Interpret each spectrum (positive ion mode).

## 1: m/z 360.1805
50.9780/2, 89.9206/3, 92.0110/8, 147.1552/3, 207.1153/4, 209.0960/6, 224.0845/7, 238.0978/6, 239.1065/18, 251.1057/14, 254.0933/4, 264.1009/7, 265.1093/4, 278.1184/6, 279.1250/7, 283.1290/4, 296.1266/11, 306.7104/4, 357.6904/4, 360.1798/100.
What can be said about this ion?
Likely formula C20H25NO5 ([M+H]+, ion C20H26NO5+). A better scan would help confirm this. Confidence 0.88. Observed at 3.1 min.
Fragment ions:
- 207.1153 = C16H15+
- 209.0960 = C15H13O+
- 239.1065 = C16H15O2+
- 251.1057 = C17H15O2+
- 264.1009 = C17H14NO2+
- 265.1093 = C14H17O5+
- 278.1184 = C18H16NO2+
- 279.1250 = C15H19O5+
- 296.1266 = C18H18NO3+
- 360.1798 = C20H26NO5+ (precursor)

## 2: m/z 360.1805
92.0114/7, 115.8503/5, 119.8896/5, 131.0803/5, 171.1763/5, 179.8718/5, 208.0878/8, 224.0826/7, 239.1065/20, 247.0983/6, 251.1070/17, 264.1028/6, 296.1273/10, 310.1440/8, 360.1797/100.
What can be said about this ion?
Likely formula C20H25NO5 ([M+H]+, ion C20H26NO5+). A better scan would help confirm this. Confidence 0.89. Observed at 3.3 min.
Fragment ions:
- 239.1065 = C16H15O2+
- 247.0983 = C14H15O4+
- 251.1070 = C17H15O2+
- 264.1028 = C17H14NO2+
- 296.1273 = C18H18NO3+
- 310.1440 = C19H20NO3+
- 360.1797 = C20H26NO5+ (precursor)

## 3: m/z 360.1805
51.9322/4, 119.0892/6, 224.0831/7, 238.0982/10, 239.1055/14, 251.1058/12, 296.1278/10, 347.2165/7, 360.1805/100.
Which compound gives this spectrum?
Likely formula C20H25NO5 ([M+H]+, ion C20H26NO5+). A better scan would help confirm this. Confidence 0.86. Observed at 3.3 min.
Fragment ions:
- 239.1055 = C16H15O2+
- 251.1058 = C17H15O2+
- 296.1278 = C18H18NO3+
- 360.1805 = C20H26NO5+ (precursor)

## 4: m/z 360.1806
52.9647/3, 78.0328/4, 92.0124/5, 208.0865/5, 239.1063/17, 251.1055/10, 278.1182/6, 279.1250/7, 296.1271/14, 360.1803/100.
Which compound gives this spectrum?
Likely formula C20H25NO5 ([M+H]+, ion C20H26NO5+). A better scan would help confirm this. Confidence 0.83. Observed at 3.4 min.
Fragment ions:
- 78.0328 = C5H4N+
- 239.1063 = C16H15O2+
- 251.1055 = C17H15O2+
- 278.1182 = C18H16NO2+
- 279.1250 = C15H19O5+
- 296.1271 = C18H18NO3+
- 360.1803 = C20H26NO5+ (precursor)

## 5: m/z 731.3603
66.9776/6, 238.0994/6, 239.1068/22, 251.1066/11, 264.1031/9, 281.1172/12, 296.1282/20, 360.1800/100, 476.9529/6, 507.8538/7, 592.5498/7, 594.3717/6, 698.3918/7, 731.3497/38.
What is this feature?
Tentative formulas, best first: C34H60NaO13S+ (score 0.10, explains 84%). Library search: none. Observed at 3.4 min.

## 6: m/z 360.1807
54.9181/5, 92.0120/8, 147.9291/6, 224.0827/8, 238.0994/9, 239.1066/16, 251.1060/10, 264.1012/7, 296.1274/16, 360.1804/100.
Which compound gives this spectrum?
Likely formula C20H25NO5 ([M+H]+, ion C20H26NO5+). A better scan would help confirm this. Confidence 0.83. Observed at 3.4 min.
Fragment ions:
- 239.1066 = C16H15O2+
- 251.1060 = C17H15O2+
- 264.1012 = C17H14NO2+
- 296.1274 = C18H18NO3+
- 360.1804 = C20H26NO5+ (precursor)

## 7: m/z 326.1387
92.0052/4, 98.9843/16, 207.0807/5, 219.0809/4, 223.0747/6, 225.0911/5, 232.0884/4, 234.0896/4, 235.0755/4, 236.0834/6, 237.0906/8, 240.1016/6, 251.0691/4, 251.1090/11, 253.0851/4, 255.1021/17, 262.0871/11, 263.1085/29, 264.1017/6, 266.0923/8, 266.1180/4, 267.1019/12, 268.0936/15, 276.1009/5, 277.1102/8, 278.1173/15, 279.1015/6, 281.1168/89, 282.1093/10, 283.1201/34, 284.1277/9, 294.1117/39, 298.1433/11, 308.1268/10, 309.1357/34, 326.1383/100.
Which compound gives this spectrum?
Likely formula C19H19NO4 ([M+H]+, ion C19H20NO4+). Confidence 0.85. Observed at 3.5 min.
Fragment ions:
- 207.0807 = C15H11O+
- 219.0809 = C16H11O+
- 223.0747 = C15H11O2+
- 225.0911 = C15H13O2+
- 235.0755 = C16H11O2+
- 237.0906 = C16H13O2+
- 240.1016 = C15H14NO2+
- 251.0691 = C16H11O3+
- 251.1090 = C17H15O2+
- 253.0851 = C16H13O3+
- 255.1021 = C16H15O3+
- 262.0871 = C17H12NO2+
- 263.1085 = C18H15O2+
- 264.1017 = C17H14NO2+
- 266.1180 = C17H16NO2+
- 267.1019 = C17H15O3+
- 276.1009 = C18H14NO2+
- 278.1173 = C18H16NO2+
- 279.1015 = C18H15O3+
- 281.1168 = C18H17O3+
- 284.1277 = C17H18NO3+
- 294.1117 = C18H16NO3+
- 298.1433 = C18H20NO3+
- 308.1268 = C19H18NO3+
- 326.1383 = C19H20NO4+ (precursor)

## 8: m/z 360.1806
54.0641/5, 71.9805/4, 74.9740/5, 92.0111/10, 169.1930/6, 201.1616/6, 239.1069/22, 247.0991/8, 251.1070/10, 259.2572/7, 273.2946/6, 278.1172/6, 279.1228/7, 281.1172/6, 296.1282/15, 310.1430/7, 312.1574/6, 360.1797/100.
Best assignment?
Tentative formulas, best first: C20H26NO5+ (score 0.53, explains 65%). Assuming C20H26NO5+: fragments: 312.1574 C19H22NO3+, 310.1430 C19H20NO3+, 296.1282 C18H18NO3+, 281.1172 C18H17O3+, 279.1228 C15H19O5+, 278.1172 C18H16NO2+, 251.1070 C17H15O2+, 239.1069 C16H15O2+. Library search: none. Observed at 3.5 min.

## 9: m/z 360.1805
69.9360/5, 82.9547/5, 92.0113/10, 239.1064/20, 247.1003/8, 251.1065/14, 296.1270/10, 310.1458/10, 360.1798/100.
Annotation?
Tentative formulas, best first: C20H26NO5+ (score 0.74, explains 82%). Assuming C20H26NO5+: assigned ions: 310.1458 C19H20NO3+, 296.1270 C18H18NO3+, 251.1065 C17H15O2+, 239.1064 C16H15O2+. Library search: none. Observed at 3.6 min.

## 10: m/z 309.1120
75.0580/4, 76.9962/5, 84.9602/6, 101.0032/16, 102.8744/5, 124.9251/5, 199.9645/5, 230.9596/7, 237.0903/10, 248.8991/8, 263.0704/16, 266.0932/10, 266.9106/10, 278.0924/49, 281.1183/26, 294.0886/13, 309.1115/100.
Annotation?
Mass differences fit CO to 281.1183, C2H6O to 263.0704. Tentative formulas, best first: C14H18ClN4O2+ (score 0.12, explains 57%). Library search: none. Observed at 3.7 min.

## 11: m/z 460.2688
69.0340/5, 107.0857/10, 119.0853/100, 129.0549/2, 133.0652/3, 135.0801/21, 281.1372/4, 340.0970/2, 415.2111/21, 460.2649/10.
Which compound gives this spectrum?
Mass differences fit C2H7N to 415.2111. Small ions: 107.0857 C8H11+. Tentative formulas, best first: C26H38NO6+ (score 0.30, explains 85%). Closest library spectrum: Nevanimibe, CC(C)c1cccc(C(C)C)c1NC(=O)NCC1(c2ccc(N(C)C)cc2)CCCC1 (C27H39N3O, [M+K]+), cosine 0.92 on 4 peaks; too weak to name it. Observed at 3.8 min.

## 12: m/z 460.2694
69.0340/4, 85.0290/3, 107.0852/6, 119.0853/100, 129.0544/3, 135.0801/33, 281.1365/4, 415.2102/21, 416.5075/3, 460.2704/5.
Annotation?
Mass differences fit C2H7N to 415.2102. Tentative formulas, best first: C26H38NO6+ (score 0.43, explains 95%). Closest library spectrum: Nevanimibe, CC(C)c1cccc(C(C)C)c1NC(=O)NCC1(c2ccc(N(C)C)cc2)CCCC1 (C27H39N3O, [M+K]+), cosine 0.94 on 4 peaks; too weak to name it. Observed at 3.9 min.

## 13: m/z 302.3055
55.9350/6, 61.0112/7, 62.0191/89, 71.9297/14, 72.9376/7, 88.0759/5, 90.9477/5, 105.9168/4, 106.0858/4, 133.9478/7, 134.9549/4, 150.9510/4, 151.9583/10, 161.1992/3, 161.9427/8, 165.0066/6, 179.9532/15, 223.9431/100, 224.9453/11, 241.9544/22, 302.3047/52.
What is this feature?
Ion formula C18H40NO2+; adduct and structure open. Much of the strong signal is not assigned to this ion. Observed at 4.0 min.

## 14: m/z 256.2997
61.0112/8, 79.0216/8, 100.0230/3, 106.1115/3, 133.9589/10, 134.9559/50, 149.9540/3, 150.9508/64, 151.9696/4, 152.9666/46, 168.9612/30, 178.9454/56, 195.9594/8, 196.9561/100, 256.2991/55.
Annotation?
Best ion formula, uncertain: C17H38N+. Much of the strong signal is not assigned to this ion. Observed at 4.2 min.

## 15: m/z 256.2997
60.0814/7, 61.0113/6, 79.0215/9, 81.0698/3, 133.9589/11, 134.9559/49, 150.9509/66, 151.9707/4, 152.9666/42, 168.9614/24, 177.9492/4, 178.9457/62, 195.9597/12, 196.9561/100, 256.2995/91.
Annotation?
Best ion formula, uncertain: C17H38N+. Much of the strong signal is not assigned to this ion. Observed at 4.3 min.

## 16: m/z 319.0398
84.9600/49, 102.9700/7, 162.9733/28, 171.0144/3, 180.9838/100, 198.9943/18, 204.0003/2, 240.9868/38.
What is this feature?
Reads as inorganic or metal-containing ion. Confidence 0.80. Observed at 4.3 min.

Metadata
Acquired on: LTQ Orbitrap
Preparation in this study: Pure compounds analysed on an LTQ Orbitrap in positive ionisation mode.
Study design: A library of pure natural compounds isolated from plants by a company, run as standards for MS/MS spectral reference. No biological comparison is designed.
Sample metadata: material: pure plant-derived natural compound; run type: standard; method: LTQ Orbitrap, positive mode
Project: MSMS-Chooser-[PF021361-STds]
